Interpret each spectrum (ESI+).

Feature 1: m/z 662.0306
312.049/999  158.046/705  198.979/636  200.929/467  330.053/436  136.064/393
216.991/389  314.939/382  331.066/343  388.083/289  178.093/283  108.016/260
120.968/253  111.042/234 [C4H8NaO2+]  300.880/232  220.919/225  451.997/224  235.005/206
431.991/187  315.948/185  238.006/142  513.938/139  261.271/129  315.228/126
107.009/115  377.932/112  539.158/112  432.785/94  313.297/93  453.487/89
296.960/85  201.165/84  315.033/84  330.105/76  507.993/71  576.306/70
Best ion formula, uncertain: C15H24N5NaO17P3+. Confidence 0.58. RT 5.7 min.
Candidates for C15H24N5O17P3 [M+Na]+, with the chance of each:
ADP-ribose 2'-phosphate, Nc1ncnc2c1ncn2C1OC(COP(=O)(O)OP(=O)(O)OC2OC(CO)C(O)C2O)C(O)C1OP(=O)(O)O 0.14
ADP-ribose 1''-phosphate, Nc1ncnc2c1ncn2C1OC(COP(=O)(O)OP(=O)(O)OCC2OC(OP(=O)(O)O)C(O)C2O)C(O)C1O 0.10
Nc1ncnc2c1ncn2C1OC(COP(=O)(O)OP(=O)(O)OCC2OC(O)C(O)C2O)C(O)C1OP(=O)(O)O 0.05
Nc1ncnc2c1ncn2C1OC(COP(=O)(O)OP(=O)(O)OCC(O)C(O)C(O)C=O)C(O)C1OP(=O)(O)O 0.05
Nc1ncnc2c1ncn2C1OC(COP(=O)(O)OP(=O)(O)O)C(O)C1OP(=O)(O)OCC1OC(O)C(O)C1O 0.03
none of these 0.63

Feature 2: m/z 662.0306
314.961/999  322.159/394  198.974/368  136.060/306  316.941/282  394.931/260
250.079/214 [C6H12N5O6+]  220.920/208  312.053/204  200.933/192  330.053/152  243.150/140
129.103/125 [C6H13N2O+]  315.964/122  520.650/112  547.715/109  450.022/98  313.045/96
158.046/92  312.838/82  232.079/73 [C4H14N3O8+]  553.941/70  316.011/68  119.013/66
469.781/64  334.028/59  234.997/49  102.064/49  371.176/48  361.129/44 [C13H22N4O6P+]
544.746/41  218.967/36  331.113/34  497.969/32  561.781/30
Best ion formula, uncertain: C15H24N5NaO17P3+. Confidence 0.58. RT 4.5 min.
Candidates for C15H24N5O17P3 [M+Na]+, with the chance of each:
ADP-ribose 2'-phosphate, Nc1ncnc2c1ncn2C1OC(COP(=O)(O)OP(=O)(O)OC2OC(CO)C(O)C2O)C(O)C1OP(=O)(O)O 0.14
ADP-ribose 1''-phosphate, Nc1ncnc2c1ncn2C1OC(COP(=O)(O)OP(=O)(O)OCC2OC(OP(=O)(O)O)C(O)C2O)C(O)C1O 0.12
Nc1ncnc2c1ncn2C1OC(COP(=O)(O)OP(=O)(O)OCC2OC(O)C(O)C2O)C(O)C1OP(=O)(O)O 0.05
Nc1ncnc2c1ncn2C1OC(COP(=O)(O)OP(=O)(O)OCC(O)C(O)C(O)C=O)C(O)C1OP(=O)(O)O 0.04
none of these 0.65

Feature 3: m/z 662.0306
314.964/999  312.046/396  334.037/270  136.065/247  158.050/225  119.010/222
487.005/213  107.011/199 [C4H4NaO2+]  446.682/187  184.083/171  330.065/171  340.206/166
243.172/166  102.058/161  120.965/155  217.990/150  315.029/150  434.750/141
216.987/135 [C5H7NaO6P+]  296.963/130  198.974/123  212.838/115  232.082/106  272.942/103
200.933/97  254.067/88  513.947/86 [C12H11N3O14P3+]  214.077/84  353.913/76  316.965/75
548.011/72  137.065/72  278.950/67  335.046/66  234.997/63  331.053/61
Best ion formula, uncertain: C15H24N5NaO17P3+. Confidence 0.58. RT 3.2 min.
Candidates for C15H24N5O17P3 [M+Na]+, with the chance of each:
ADP-ribose 1''-phosphate, Nc1ncnc2c1ncn2C1OC(COP(=O)(O)OP(=O)(O)OCC2OC(OP(=O)(O)O)C(O)C2O)C(O)C1O 0.14
Nc1ncnc2c1ncn2C1OC(COP(=O)(O)OP(=O)(O)OCC2OC(O)C(O)C2O)C(O)C1OP(=O)(O)O 0.08
ADP-ribose 2'-phosphate, Nc1ncnc2c1ncn2C1OC(COP(=O)(O)OP(=O)(O)OC2OC(CO)C(O)C2O)C(O)C1OP(=O)(O)O 0.07
Nc1ncnc2c1ncn2C1OC(COP(=O)(O)OP(=O)(O)OCC(O)C(O)C(O)C=O)C(O)C1OP(=O)(O)O 0.04
Nc1ncnc2c1ncn2C1OC(COP(=O)(O)OP(=O)(O)OP(=O)(O)OCC2OC(O)C(O)C2O)C(O)C1O 0.04
none of these 0.63

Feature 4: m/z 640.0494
136.062/999 [C5H6N5+]  348.070/83  243.922/68  165.088/57 [C5H13N2O4+]  507.997/52  104.064/45
120.085/40
Likely formula C15H24N5O17P3 ([M+H]+, ion C15H25N5O17P3+). Class: Purine nucleotides. Confidence 0.75. RT 15.6 min.
Candidates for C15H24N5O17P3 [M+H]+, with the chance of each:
ADP-ribose 1''-phosphate, Nc1ncnc2c1ncn2C1OC(COP(=O)(O)OP(=O)(O)OCC2OC(OP(=O)(O)O)C(O)C2O)C(O)C1O 0.20
Nc1ncnc2c1ncn2C1OC(COP(=O)(O)OP(=O)(O)OCC2OC(O)C(OP(=O)(O)O)C2O)C(O)C1O 0.07
Nc1ncnc2c1ncn2C1OC(COP(=O)(O)OP(=O)(O)OP(=O)(O)OCC2OC(O)C(O)C2O)C(O)C1O 0.05
ADP-ribose 2'-phosphate, Nc1ncnc2c1ncn2C1OC(COP(=O)(O)OP(=O)(O)OC2OC(CO)C(O)C2O)C(O)C1OP(=O)(O)O 0.04
Nc1ncnc2c1ncn2C1OC(COP(=O)(O)OP(=O)(O)OP(=O)(O)O)C(O)C1OC1OC(CO)C(O)C1O 0.03
none of these 0.61

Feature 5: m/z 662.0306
314.965/999 [C5H10NaO10P2+]  266.947/541  330.067/507  296.953/423  198.972/414  107.009/374
298.927/341  200.928/332  216.987/308  119.012/239  257.951/238  352.905/209
332.969/207  312.051/187  136.064/184  235.050/160  451.982/155  334.032/151
185.082/146  335.038/138  394.922/131  232.083/130  431.997/129  233.078/121
220.928/119  318.894/111  315.968/99  411.014/82  644.562/68  120.965/64
202.933/56  627.762/55  120.987/48  322.195/40  432.987/40  273.084/37
Best ion formula, uncertain: C15H24N5NaO17P3+. Confidence 0.58. RT 3.9 min.
Candidates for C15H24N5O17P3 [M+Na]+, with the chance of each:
ADP-ribose 2'-phosphate, Nc1ncnc2c1ncn2C1OC(COP(=O)(O)OP(=O)(O)OC2OC(CO)C(O)C2O)C(O)C1OP(=O)(O)O 0.18
ADP-ribose 1''-phosphate, Nc1ncnc2c1ncn2C1OC(COP(=O)(O)OP(=O)(O)OCC2OC(OP(=O)(O)O)C(O)C2O)C(O)C1O 0.10
Nc1ncnc2c1ncn2C1OC(COP(=O)(O)OP(=O)(O)OCC2OC(O)C(O)C2O)C(O)C1OP(=O)(O)O 0.05
Nc1ncnc2c1ncn2C1OC(COP(=O)(O)OP(=O)(O)OCC(O)C(O)C(O)C=O)C(O)C1OP(=O)(O)O 0.04
none of these 0.63

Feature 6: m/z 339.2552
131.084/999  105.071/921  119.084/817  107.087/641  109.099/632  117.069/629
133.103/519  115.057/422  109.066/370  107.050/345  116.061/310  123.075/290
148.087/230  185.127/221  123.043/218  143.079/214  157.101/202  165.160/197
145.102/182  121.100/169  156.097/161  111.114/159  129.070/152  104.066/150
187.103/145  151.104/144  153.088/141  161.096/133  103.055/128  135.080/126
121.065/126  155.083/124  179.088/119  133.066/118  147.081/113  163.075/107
Likely formula C20H34O4 ([M+H]+, ion C20H35O4+). RT 34.7 min.

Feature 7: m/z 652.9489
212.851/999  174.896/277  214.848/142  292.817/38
Reads as inorganic or metal-containing ion. Confidence 0.80. RT 2.4 min.

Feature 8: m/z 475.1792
283.117/999 [C12H17N3O5+•]  311.154/478 [C14H23N4O2S+]  312.158/350  299.117/327 [C17H17NO4+•]  284.127/249  327.832/153
166.100/149  254.071/149 [C14H10N2O3+•]  256.096/137  282.108/134  447.191/131  255.130/102 [C13H21NO2S+•]
313.159/100  286.132/98  269.155/88  136.054/85 [C3H10N3OS+]  267.085/84  212.073/68
378.139/64  185.977/63  198.942/63  107.059/62  297.086/61  214.084/61
180.061/59  328.160/57 [C17H22N5S+]  240.095/55  219.101/51  297.121/49 [C12H17N4O5+]  207.030/49
331.094/46  300.136/46  239.110/44  121.066/43 [C8H9O+]  333.069/43  282.802/41
[M+H]+ of C21H26N6O5S; best candidate, uncertain: CCCc1nc(C)c2c(=O)[nH]c(-c3cc(S(=O)(=O)N4CCNC(=O)C4)ccc3OCC)nn12. Confidence 0.68. RT 26.6 min.
Candidates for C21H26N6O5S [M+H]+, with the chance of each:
CCCc1nc(C)c2c(=O)[nH]c(-c3cc(S(=O)(=O)N4CCNC(=O)C4)ccc3OCC)nn12 0.68
none of these 0.32

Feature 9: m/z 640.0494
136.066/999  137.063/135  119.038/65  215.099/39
Best ion formula, uncertain: C15H25N5O17P3+. A better scan would help confirm this. RT 13.2 min.

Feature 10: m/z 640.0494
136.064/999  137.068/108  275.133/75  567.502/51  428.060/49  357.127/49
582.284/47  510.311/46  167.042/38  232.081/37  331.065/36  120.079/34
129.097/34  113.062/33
Best ion formula, uncertain: C15H25N5O17P3+. Confidence 0.56. RT 14.3 min.
Candidates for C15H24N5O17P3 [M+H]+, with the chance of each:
ADP-ribose 1''-phosphate, Nc1ncnc2c1ncn2C1OC(COP(=O)(O)OP(=O)(O)OCC2OC(OP(=O)(O)O)C(O)C2O)C(O)C1O 0.14
ADP-ribose 2'-phosphate, Nc1ncnc2c1ncn2C1OC(COP(=O)(O)OP(=O)(O)OC2OC(CO)C(O)C2O)C(O)C1OP(=O)(O)O 0.04
none of these 0.82

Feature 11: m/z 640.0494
136.066/999  100.048/133  137.063/130  137.097/66 [C9H13O+]  119.033/59  110.075/56
382.798/45  584.268/40  312.054/30
Tentatively Nc1ncnc2c1ncn2C1OC(COP(=O)(O)OP(=O)(O)OCC(O)C(O)C(O)C=O)C(O)C1OP(=O)(O)O or a related isomer (C15H24N5O17P3, [M+H]+). Confidence 0.52. RT 16.1 min.
Candidates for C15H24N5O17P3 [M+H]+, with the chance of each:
Nc1ncnc2c1ncn2C1OC(COP(=O)(O)OP(=O)(O)OCC(O)C(O)C(O)C=O)C(O)C1OP(=O)(O)O 0.06
Nc1ncnc2c1ncn2C1OC(COP(=O)(O)OP(=O)(O)OCC2OC(O)C(O)C2O)C(O)C1OP(=O)(O)O 0.05
ADP-ribose 2'-phosphate, Nc1ncnc2c1ncn2C1OC(COP(=O)(O)OP(=O)(O)OC2OC(CO)C(O)C2O)C(O)C1OP(=O)(O)O 0.03
none of these 0.86

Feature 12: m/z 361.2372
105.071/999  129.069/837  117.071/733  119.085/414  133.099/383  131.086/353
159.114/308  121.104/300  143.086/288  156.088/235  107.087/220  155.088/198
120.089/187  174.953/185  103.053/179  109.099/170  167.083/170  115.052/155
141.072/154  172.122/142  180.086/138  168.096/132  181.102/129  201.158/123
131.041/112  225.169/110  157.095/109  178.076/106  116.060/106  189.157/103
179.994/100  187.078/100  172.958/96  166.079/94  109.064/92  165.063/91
Best ion formula, uncertain: C22H33O4+. Some main peaks are unassigned, so the spectrum may be mixed. RT 34.5 min.

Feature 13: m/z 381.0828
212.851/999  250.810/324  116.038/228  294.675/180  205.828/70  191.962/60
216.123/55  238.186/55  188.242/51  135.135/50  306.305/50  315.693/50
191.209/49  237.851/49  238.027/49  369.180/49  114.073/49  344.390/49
Reads as inorganic or metal-containing ion. A better scan would help confirm this. Confidence 0.75. RT 2.0 min.

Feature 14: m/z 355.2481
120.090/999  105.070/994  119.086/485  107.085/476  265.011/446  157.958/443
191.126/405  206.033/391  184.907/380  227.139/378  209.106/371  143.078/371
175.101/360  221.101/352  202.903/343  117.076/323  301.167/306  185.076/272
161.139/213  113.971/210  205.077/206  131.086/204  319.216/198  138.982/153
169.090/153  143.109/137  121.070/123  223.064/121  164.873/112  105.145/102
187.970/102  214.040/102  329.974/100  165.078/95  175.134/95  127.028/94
Best ion formula, uncertain: C20H35O5+. A better scan would help confirm this. Some main peaks are unassigned, so the spectrum may be mixed. RT 26.9 min.

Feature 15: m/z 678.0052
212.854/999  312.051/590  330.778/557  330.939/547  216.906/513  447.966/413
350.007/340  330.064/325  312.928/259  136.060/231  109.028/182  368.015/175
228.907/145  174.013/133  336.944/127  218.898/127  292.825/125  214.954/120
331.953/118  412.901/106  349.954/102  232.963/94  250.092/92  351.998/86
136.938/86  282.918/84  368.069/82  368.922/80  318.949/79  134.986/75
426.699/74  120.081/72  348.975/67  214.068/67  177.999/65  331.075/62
Reads as inorganic or metal-containing ion. Confidence 0.65. RT 2.5 min.

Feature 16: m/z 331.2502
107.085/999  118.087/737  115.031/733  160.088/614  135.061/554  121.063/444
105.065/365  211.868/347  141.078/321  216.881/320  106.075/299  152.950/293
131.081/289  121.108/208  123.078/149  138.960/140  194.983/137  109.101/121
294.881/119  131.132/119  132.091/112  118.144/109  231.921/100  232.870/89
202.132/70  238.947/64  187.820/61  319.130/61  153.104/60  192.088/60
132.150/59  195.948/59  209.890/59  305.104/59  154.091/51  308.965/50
Best ion formula, uncertain: C18H35O5+. A better scan would help confirm this. Some main peaks are unassigned, so the spectrum may be mixed. RT 25.4 min.

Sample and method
Listed for the study as a whole: mouse, rat, dog, Homo sapiens
Mass spectrometer: 6530 QTOF
Time: 4 hours
Material: liver microsomes
Study: sildenafil 5 species in vitro 4 hours data.
MassIVE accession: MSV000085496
